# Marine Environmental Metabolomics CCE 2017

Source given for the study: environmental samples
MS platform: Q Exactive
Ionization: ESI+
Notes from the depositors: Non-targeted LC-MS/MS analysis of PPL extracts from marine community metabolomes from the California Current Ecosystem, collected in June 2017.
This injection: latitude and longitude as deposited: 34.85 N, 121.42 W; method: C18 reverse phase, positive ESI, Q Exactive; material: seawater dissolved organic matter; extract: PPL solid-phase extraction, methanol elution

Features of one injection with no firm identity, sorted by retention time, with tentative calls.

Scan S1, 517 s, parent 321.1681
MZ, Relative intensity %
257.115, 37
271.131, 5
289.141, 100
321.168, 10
Not annotated.

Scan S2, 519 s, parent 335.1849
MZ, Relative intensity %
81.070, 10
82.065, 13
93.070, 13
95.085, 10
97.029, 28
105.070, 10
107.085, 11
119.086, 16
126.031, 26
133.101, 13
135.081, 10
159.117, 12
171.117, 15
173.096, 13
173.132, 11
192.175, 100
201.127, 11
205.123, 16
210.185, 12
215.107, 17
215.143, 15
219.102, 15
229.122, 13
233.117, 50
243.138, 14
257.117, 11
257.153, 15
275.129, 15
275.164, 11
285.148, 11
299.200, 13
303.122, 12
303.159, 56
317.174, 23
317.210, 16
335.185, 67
Low-mass fragments fit 173.132 C13H17+, 171.117 C13H15+, 159.117 C12H15+, 135.081 C9H11O+, 133.101 C10H13+, 119.086 C9H11+, 107.085 C8H11+, 105.070 C8H9+, 97.029 C5H5O2+, 95.085 C7H11+, 93.070 C7H9+, 82.065 C5H8N+, 81.070 C6H9+.

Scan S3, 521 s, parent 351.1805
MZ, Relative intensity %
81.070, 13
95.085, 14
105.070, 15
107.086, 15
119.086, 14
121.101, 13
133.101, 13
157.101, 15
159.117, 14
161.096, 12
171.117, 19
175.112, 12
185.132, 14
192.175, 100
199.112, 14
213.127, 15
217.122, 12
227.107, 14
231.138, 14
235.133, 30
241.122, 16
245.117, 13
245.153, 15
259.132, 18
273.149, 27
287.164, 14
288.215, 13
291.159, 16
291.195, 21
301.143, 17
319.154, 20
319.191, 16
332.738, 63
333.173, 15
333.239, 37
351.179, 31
Low-mass fragments fit 171.117 C13H15+, 159.117 C12H15+, 133.101 C10H13+, 121.101 C9H13+, 119.086 C9H11+, 107.086 C8H11+, 105.070 C8H9+, 95.085 C7H11+, 81.070 C6H9+.

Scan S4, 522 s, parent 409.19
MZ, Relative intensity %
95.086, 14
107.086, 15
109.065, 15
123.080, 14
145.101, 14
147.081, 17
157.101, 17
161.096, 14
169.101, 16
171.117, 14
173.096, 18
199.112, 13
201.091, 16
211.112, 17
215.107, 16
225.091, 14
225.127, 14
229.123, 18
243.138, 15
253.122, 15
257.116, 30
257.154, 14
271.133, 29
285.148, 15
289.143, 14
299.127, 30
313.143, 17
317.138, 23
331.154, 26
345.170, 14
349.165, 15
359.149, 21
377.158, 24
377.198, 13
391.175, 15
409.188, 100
Probably not a sample metabolite as such: calcium adduct ion, CaC17H36NO5Cl+. Estimated probability 0.66.

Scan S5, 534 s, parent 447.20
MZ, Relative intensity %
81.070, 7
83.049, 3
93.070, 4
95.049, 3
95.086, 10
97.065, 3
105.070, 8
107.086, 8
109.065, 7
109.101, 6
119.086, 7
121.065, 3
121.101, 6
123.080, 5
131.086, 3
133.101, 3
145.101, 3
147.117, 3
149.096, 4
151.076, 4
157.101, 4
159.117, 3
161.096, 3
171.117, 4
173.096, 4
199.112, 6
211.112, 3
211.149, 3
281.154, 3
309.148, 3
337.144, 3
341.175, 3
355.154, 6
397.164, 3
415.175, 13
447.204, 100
Low-mass fragments fit 171.117 C13H15+, 159.117 C12H15+, 151.076 C9H11O2+, 149.096 C10H13O+, 147.117 C11H15+, 133.101 C10H13+, 131.086 C10H11+, 123.080 C8H11O+, 121.101 C9H13+, 121.065 C8H9O+, 119.086 C9H11+, 109.101 C8H13+, 109.065 C7H9O+, 107.086 C8H11+, 105.070 C8H9+, 97.065 C6H9O+, 95.086 C7H11+, 95.049 C6H7O+, 93.070 C7H9+, 83.049 C5H7O+, 81.070 C6H9+.

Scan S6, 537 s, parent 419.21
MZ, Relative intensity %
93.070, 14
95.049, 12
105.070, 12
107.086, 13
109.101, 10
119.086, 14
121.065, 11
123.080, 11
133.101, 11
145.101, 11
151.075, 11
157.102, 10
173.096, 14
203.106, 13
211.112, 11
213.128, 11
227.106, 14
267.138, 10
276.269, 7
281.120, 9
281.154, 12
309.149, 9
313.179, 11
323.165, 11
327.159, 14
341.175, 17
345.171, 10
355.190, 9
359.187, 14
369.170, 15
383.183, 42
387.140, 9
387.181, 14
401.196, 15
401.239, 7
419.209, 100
Low-mass fragments fit 133.101 C10H13+, 123.080 C8H11O+, 121.065 C8H9O+, 119.086 C9H11+, 109.101 C8H13+, 107.086 C8H11+, 105.070 C8H9+, 95.049 C6H7O+, 93.070 C7H9+.

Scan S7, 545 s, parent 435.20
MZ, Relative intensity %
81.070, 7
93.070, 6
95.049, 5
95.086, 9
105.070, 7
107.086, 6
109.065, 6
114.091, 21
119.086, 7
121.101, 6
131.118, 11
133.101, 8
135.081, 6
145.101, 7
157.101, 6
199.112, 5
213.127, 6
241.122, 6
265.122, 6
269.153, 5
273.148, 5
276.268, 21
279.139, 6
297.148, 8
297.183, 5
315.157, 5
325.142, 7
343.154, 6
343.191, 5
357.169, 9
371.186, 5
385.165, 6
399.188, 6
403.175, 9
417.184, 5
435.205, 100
Low-mass fragments fit 135.081 C9H11O+, 133.101 C10H13+, 131.118 C6H15N2O+, 121.101 C9H13+, 119.086 C9H11+, 114.091 C6H12NO+, 109.065 C7H9O+, 107.086 C8H11+, 105.070 C8H9+, 95.086 C7H11+, 95.049 C6H7O+, 93.070 C7H9+, 81.070 C6H9+.

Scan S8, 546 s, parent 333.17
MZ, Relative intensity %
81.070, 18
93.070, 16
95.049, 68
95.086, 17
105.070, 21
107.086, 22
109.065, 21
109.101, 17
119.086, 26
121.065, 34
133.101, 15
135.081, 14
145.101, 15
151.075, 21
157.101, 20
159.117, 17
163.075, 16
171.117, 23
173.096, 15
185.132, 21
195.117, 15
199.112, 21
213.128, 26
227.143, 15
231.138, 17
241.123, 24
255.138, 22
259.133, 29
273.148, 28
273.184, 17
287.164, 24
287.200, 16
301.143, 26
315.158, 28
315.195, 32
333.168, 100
Low-mass fragments fit 171.117 C13H15+, 159.117 C12H15+, 135.081 C9H11O+, 133.101 C10H13+, 121.065 C8H9O+, 119.086 C9H11+, 109.101 C8H13+, 109.065 C7H9O+, 107.086 C8H11+, 105.070 C8H9+, 95.086 C7H11+, 95.049 C6H7O+, 93.070 C7H9+, 81.070 C6H9+.

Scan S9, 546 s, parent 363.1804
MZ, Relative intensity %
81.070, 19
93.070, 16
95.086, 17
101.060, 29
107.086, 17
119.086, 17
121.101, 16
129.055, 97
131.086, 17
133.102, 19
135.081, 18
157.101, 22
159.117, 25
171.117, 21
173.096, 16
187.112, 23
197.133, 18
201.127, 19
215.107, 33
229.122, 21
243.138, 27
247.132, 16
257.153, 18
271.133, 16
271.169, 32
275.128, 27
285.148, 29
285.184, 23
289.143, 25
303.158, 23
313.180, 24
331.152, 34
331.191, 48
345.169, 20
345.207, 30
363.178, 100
Low-mass fragments fit 171.117 C13H15+, 159.117 C12H15+, 135.081 C9H11O+, 133.102 C10H13+, 131.086 C10H11+, 129.055 C6H9O3+, 121.101 C9H13+, 119.086 C9H11+, 107.086 C8H11+, 101.060 C5H9O2+, 95.086 C7H11+, 93.070 C7H9+, 81.070 C6H9+.

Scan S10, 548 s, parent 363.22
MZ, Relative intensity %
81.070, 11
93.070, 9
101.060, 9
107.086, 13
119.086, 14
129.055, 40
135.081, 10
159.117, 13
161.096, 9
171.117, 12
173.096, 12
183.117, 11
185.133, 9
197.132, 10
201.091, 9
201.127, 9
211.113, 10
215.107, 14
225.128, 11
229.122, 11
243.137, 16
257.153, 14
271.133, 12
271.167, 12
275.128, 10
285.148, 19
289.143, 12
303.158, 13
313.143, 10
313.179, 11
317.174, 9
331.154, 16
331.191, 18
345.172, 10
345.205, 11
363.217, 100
Probably not a sample metabolite as such: calcium adduct ion, CaC18H33N3O2+. Estimated probability 0.52.

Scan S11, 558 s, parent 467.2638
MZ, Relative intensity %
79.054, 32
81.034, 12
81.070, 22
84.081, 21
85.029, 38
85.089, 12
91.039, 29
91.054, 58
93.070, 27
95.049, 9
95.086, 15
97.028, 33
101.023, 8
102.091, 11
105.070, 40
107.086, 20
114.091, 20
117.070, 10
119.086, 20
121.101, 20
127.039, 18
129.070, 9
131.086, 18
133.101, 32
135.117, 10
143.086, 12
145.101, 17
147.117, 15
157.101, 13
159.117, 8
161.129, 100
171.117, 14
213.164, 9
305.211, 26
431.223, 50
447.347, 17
Low-mass fragments fit 171.117 C13H15+, 161.129 C7H17N2O2+, 159.117 C12H15+, 147.117 C11H15+, 143.086 C11H11+, 135.117 C10H15+, 133.101 C10H13+, 131.086 C10H11+, 129.070 C10H9+, 127.039 C6H7O3+, 121.101 C9H13+, 119.086 C9H11+, 117.070 C9H9+, 114.091 C6H12NO+, 107.086 C8H11+, 105.070 C8H9+, 102.091 C5H12NO+, 101.023 C4H5O3+, 97.028 C5H5O2+, 95.086 C7H11+, 95.049 C6H7O+, 93.070 C7H9+, 91.054 C7H7+, 91.039 C3H7O3+, 85.029 C4H5O2+, 84.081 C5H10N+, 81.070 C6H9+, 81.034 C5H5O+, 79.054 C6H7+.

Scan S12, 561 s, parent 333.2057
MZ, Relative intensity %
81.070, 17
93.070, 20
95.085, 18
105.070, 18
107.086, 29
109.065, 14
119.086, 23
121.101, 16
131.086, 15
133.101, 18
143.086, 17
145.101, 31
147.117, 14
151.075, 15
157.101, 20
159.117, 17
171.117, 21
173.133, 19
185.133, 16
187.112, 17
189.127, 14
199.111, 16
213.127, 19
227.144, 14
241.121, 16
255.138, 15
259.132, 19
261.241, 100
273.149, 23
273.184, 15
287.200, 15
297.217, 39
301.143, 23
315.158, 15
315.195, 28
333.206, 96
Low-mass fragments fit 173.133 C13H17+, 171.117 C13H15+, 159.117 C12H15+, 147.117 C11H15+, 143.086 C11H11+, 133.101 C10H13+, 131.086 C10H11+, 121.101 C9H13+, 119.086 C9H11+, 109.065 C7H9O+, 107.086 C8H11+, 105.070 C8H9+, 95.085 C7H11+, 93.070 C7H9+, 81.070 C6H9+.

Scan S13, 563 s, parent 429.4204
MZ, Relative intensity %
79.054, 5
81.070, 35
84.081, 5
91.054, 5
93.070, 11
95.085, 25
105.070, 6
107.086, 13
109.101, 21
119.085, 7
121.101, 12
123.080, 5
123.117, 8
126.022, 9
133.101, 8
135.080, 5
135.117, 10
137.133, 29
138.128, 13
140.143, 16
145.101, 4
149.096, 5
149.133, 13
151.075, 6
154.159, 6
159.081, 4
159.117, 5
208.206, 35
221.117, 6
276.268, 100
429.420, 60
Low-mass fragments fit 154.159 C10H20N+, 149.133 C11H17+, 149.096 C10H13O+, 140.143 C9H18N+, 138.128 C9H16N+, 137.133 C10H17+, 135.117 C10H15+, 135.080 C9H11O+, 133.101 C10H13+, 123.117 C9H15+, 121.101 C9H13+, 119.085 C9H11+, 109.101 C8H13+, 107.086 C8H11+, 105.070 C8H9+, 95.085 C7H11+, 93.070 C7H9+, 84.081 C5H10N+, 81.070 C6H9+.

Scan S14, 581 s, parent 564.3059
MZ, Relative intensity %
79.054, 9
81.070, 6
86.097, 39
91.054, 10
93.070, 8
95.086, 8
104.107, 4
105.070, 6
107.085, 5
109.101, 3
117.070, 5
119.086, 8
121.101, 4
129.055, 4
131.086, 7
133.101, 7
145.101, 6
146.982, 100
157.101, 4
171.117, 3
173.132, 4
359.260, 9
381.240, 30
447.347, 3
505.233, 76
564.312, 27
Low-mass fragments fit 133.101 C10H13+, 131.086 C10H11+, 119.086 C9H11+, 105.070 C8H9+, 95.086 C7H11+, 93.070 C7H9+, 91.054 C7H7+, 86.097 C5H12N+, 81.070 C6H9+, 79.054 C6H7+.

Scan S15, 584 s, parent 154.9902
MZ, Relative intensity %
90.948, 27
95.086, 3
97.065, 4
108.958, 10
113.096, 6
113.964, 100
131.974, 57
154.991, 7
Probably not a sample metabolite as such: iron adduct ion, FeC4H7N2O+. Estimated probability 0.92.
